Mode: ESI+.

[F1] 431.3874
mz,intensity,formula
57.071,206,C4H9+
69.071,73,
71.086,106,C5H11+
85.102,74,C6H13+
97.103,65,
111.117,99,C8H15+
164.082,111,C10H12O2+•
165.091,999,C10H13O2+
166.094,110,
431.384,476,C29H51O2+ (precursor)
-> [M+H]+ of C29H50O2; a weak lead is alpha-Tocopherol, Cc1c(C)c2c(c(C)c1O)CCC(C)(CCCC(C)CCCC(C)CCCC(C)C)O2 or something close to it.
Ranked candidates for C29H50O2 [M+H]+: alpha-Tocopherol, Cc1c(C)c2c(c(C)c1O)CCC(C)(CCCC(C)CCCC(C)CCCC(C)C)O2: 64%; COc1cc2c(c(C)c1C)OC(C)(CCCC(C)CCCC(C)CCCC(C)C)CC2: 3%; none of these: 33%

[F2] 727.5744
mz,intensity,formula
86.097,79,C5H12N+
146.982,52,C2H5NaO4P+
522.525,14,
544.503,131,
545.507,11,
668.497,493,C36H72NNaO6P+ (C3H9N lost)
669.500,51,
727.571,999,C39H81N2NaO6P+ (precursor)
-> C39H81N2NaO6P+; most likely C39H81N2O6P as [M+Na]+. No structure assigned.

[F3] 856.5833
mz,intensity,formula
86.095,27,
184.072,999,C5H15NO4P+
533.741,10,
856.582,764,C50H83NO8P+ (precursor)
-> Probably PC 42:9, C50H82NO8P, as [M+H]+.

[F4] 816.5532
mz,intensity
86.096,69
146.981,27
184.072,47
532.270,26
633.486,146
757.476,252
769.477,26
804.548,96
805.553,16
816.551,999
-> Precursor loses C3H9N to 757.476. Small ions: 86.096 C5H12N+. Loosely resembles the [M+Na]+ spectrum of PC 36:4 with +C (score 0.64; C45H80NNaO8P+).

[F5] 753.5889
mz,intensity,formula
86.096,31,C5H12N+
570.520,78,
571.516,31,
579.333,26,
613.506,14,
694.513,317,C38H74NNaO6P+ (C3H9N lost)
695.045,22,
695.141,10,
748.760,7,
753.583,999,C41H83N2NaO6P+ (precursor)
-> C41H83N2NaO6P+; most likely C41H83N2O6P as [M+Na]+. No structure assigned.

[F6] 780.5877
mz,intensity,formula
118.121,999,C6H16NO+
184.073,650,C5H15NO4P+
184.109,24,
465.665,146,
597.500,60,
780.588,713,C45H83NO7P+ (precursor)
-> Ion formula probably C45H83NO7P+.

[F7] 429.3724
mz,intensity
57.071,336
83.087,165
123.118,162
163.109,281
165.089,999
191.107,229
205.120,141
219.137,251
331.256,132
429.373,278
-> Composition C29H49O2+; not identified further. A better scan would help confirm this.

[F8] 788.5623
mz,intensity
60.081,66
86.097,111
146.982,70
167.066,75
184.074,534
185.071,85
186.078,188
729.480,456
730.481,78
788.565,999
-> Small ions: 86.097 C5H12N+, 60.081 C3H10N+.

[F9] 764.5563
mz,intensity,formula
86.097,47,C5H12N+
146.982,106,C2H5NaO4P+
147.116,10,
279.267,15,
559.513,16,
560.514,10,
581.491,37,
705.482,331,C39H71NaO7P+ (C3H9N lost)
706.484,42,
764.555,999,C42H80NNaO7P+ (precursor)
-> Ion formula probably C42H80NNaO7P+. Class: Glycerophospholipids.

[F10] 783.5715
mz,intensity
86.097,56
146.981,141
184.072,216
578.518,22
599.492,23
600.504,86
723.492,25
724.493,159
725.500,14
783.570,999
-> Precursor loses C3H9N to 724.493. Small ions: 86.097 C5H12N+.

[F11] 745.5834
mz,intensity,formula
57.069,16,
86.096,36,
104.105,12,
184.072,999,C5H15NO4P+
185.075,53,
340.291,11,
443.507,11,
603.534,44,
604.537,742,
605.538,52,
-> C41H82N2O7P+; most likely C41H81N2O7P as [M+H]+. No structure assigned.

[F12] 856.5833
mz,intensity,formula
71.071,40,
673.525,216,C40H75NaO4P+
674.231,18,
797.498,110,
798.274,25,
856.577,999,C48H84NNaO8P+ (precursor)
-> Probably PC 40:6, C48H84NO8P, as [M+Na]+.

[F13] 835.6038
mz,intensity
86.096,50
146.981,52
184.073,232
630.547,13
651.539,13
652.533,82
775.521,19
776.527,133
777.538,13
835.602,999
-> Precursor loses C3H9N to 776.527. Small ions: 86.096 C5H12N+.

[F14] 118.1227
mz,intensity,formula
44.051,302,
45.033,148,C2H5O+ (C4H11N lost)
45.071,16,
59.075,217,
72.081,999,C4H10N+ (C2H6O lost)
74.095,75,C4H12N+ (C2H4O lost)
90.092,84,C4H12NO+ (C2H4 lost)
118.123,105,C6H16NO+ (precursor)
-> [M+H]+ of C6H15NO; best candidate, uncertain: N,N-Diethylethanolamine, CCN(CC)CCO. Class: Organonitrogen compounds.
Ranked candidates: N,N-Diethylethanolamine, CCN(CC)CCO as [M+H]+: 57%; ethyl-(2-hydroxyethyl)-dimethylazanium, CC[N+](C)(C)CCO as [M]+: 24%; none of these: 19%

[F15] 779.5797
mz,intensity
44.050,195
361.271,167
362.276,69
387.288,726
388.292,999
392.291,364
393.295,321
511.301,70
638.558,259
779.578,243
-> Precursor loses C2H8NO4P to 638.558. Small ions: 44.050 C2H6N+.

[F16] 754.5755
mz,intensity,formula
44.050,74,C2H6N+
97.063,62,
137.132,56,C10H17+
269.226,61,C20H29+
307.297,94,C21H39O+
363.287,999,C23H39O3+
392.290,299,C20H43NO4P+
486.289,59,
613.559,127,
754.570,123,C43H81NO7P+ (precursor)
-> Probably PE O-38:4, C43H80NO7P, as [M+H]+.

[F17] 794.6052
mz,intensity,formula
57.069,31,C4H9+
70.064,59,C4H8N+
81.032,42,C3H6NaO+
86.098,96,
146.982,35,C2H5NaO4P+
184.073,82,
611.538,40,
696.405,29,
735.526,201,C41H77NaO7P+ (C3H9N lost)
794.601,999,C44H86NNaO7P+ (precursor)
-> C44H86NNaO7P+; most likely C44H86NO7P as [M+Na]+. No structure assigned.

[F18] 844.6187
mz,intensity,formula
57.070,41,C4H9+
86.096,149,C5H12N+
97.100,51,C7H13+
121.099,34,
126.002,36,
661.551,73,
785.541,198,C45H79NaO7P+ (C3H9N lost)
786.550,49,C45H80NaO7P+•
836.111,36,
844.619,999,C48H88NNaO7P+ (precursor)
-> C48H88NNaO7P+; most likely C48H88NO7P as [M+Na]+. No structure assigned.

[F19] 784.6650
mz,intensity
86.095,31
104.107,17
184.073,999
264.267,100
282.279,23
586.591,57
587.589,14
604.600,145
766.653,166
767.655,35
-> Precursor loses H2O to 766.653, C6H12O6 to 604.600.

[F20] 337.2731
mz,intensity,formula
57.034,846,C3H5O+
67.055,760,C5H7+
69.071,742,C5H9+
81.070,725,C6H9+
83.085,557,C6H11+
95.086,999,C7H11+
107.088,338,
109.102,667,C8H13+
123.116,339,C9H15+
337.274,913,C21H37O3+ (precursor)
-> A weak lead: MG 18:2, C21H38O4, [M+H-H2O]+.

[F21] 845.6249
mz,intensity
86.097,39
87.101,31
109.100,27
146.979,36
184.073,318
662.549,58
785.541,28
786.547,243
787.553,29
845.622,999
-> Precursor loses C3H9N to 786.547. Small ions: 86.097 C5H12N+.

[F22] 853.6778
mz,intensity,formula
146.979,35,
184.074,93,C12H10NO+
451.316,37,
516.811,31,
648.631,36,
670.607,178,
794.597,167,C44H86NNaO7P+ (C3H9N lost)
795.646,30,
830.601,68,
853.677,999,C47H95N2NaO7P+ (precursor)
-> A weak lead: SM 42:1;O3, C47H95N2O7P, [M+Na]+.

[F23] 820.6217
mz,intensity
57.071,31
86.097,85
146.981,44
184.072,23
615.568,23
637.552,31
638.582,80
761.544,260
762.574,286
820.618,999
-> Precursor loses C3H9N to 761.544. Small ions: 86.097 C5H12N+, 57.071 C4H9+.

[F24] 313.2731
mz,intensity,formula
57.070,999,C4H9+
69.070,92,C5H9+
71.086,182,C5H11+
81.069,66,C6H9+
85.103,112,
95.089,214,
97.102,169,
109.100,98,C8H13+
252.947,57,
313.269,77,
-> Probably MG 16:0, C19H38O4, as [M+H-H2O]+. A better scan would help confirm this.

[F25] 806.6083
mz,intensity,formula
129.051,200,
184.072,781,C5H15NO4P+
294.312,168,
346.006,240,
361.274,851,C23H37O3+
387.289,999,C25H39O3+
420.321,240,C22H47NO4P+
446.339,218,C24H49NO4P+
604.592,288,
665.587,221,C45H77O3+
-> Ion formula probably C47H85NO7P+.

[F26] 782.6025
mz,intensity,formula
71.086,186,C5H11+
184.072,999,C5H15NO4P+
205.193,137,C15H25+
337.270,897,
338.275,134,
446.339,337,C24H49NO4P+
447.337,200,
641.589,717,C43H77O3+
642.582,220,C42H76NO3+
782.592,321,
-> Ion formula probably C45H85NO7P+. Class: Glycerophospholipids. A better scan would help confirm this.

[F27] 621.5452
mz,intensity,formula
69.068,147,
83.085,155,C6H11+
95.085,262,C7H11+
109.102,183,C8H13+
149.133,155,C11H17+
163.146,161,C12H19+
265.250,962,C18H33O+
339.286,999,C21H39O3+
603.530,524,C39H71O4+ (H2O lost)
621.542,987,C39H73O5+ (precursor)
-> Ion formula probably C39H73O5+.

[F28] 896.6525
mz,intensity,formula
69.070,30,C5H9+
86.097,41,C5H12N+
691.596,14,
713.533,17,
713.583,39,
835.663,21,
837.576,160,C49H83NaO7P+ (C3H9N lost)
838.578,39,
878.694,12,
896.650,999,C52H92NNaO7P+ (precursor)
-> C52H92NNaO7P+; most likely C52H92NO7P as [M+Na]+. No structure assigned. Class: Glycerophospholipids.

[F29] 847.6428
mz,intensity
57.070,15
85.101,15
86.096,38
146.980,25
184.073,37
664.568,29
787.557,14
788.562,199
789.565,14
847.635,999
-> Small ions: 86.096 C5H12N+, 85.101 C6H13+, 57.070 C4H9+.

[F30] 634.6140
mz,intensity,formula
69.068,52,
178.162,89,
262.254,999,C18H32N+
263.256,107,
280.263,162,C18H34NO+
598.589,87,C41H76NO+ (2 H2O lost)
599.214,36,
599.584,63,
616.607,789,
617.527,25,
-> C41H80NO3+; most likely C41H79NO3 as [M+H]+. No structure assigned. A better scan would help confirm this.

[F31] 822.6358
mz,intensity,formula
86.097,93,C5H12N+
146.983,43,C4H4O4P+
164.010,30,C4H7NO4P+
184.070,95,
226.952,35,
640.601,53,C43H78NO2+
763.562,207,C45H80O7P+ (C3H9N lost)
764.584,209,
809.649,31,
822.634,999,C48H89NO7P+ (precursor)
-> Ion formula probably C48H89NO7P+.

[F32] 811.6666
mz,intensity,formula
86.096,51,C5H12N+
146.981,31,
184.071,114,
628.597,73,
629.600,11,
632.631,20,
752.591,273,C42H84NNaO6P+ (C3H9N lost)
753.595,31,
794.683,39,
811.665,999,C45H93N2NaO6P+ (precursor)
-> Probably SM 40:0;O2, C45H93N2O6P, as [M+Na]+.

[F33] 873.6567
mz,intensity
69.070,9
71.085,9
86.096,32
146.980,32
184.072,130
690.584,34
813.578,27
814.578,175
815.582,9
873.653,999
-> Precursor loses C3H9N to 814.578. Small ions: 86.096 C5H12N+, 69.070 C5H9+.

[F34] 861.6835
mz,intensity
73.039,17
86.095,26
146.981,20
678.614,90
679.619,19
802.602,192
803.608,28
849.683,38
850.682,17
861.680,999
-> Ion formula probably C51H94N2O6P+.

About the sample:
Organism: Homo sapiens
Instrument: 6545 Q-TOF LC/MS
Study: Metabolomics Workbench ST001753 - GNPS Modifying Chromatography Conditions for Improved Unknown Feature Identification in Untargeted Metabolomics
